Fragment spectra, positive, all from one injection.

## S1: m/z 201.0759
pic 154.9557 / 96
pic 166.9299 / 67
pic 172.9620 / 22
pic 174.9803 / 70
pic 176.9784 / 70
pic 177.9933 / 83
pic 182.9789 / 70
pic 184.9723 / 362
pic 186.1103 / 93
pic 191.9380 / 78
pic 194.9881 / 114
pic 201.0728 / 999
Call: Reads as inorganic or metal-containing ion. A better scan would help confirm this. (p = 0.65). Eluted at 112 s.

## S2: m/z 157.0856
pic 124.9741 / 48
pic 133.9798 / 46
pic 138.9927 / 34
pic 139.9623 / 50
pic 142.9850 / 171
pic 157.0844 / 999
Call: Best ion formula, uncertain: C6H14NaO3+. A better scan would help confirm this. Eluted at 114 s.

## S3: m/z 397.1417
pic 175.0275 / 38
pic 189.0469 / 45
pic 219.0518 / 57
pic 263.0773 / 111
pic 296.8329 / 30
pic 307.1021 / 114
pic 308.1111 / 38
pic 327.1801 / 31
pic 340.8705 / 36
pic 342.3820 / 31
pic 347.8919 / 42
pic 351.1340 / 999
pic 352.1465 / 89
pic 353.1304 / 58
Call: Losses from the precursor: CH2O2 to 351.1340. Tentative formulas, best first: C18H25N2O6S+ (68% of fragment height). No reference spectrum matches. Eluted at 113 s.

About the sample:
Organism or sample type: Homo sapiens
Instrument: maXis
Method: C18 reverse phase, ESI positive, maXis
Extract: ethanol-water 1:1
Material: facial skin swab
Clinical group: healthy
Project: Shiseido skin samples
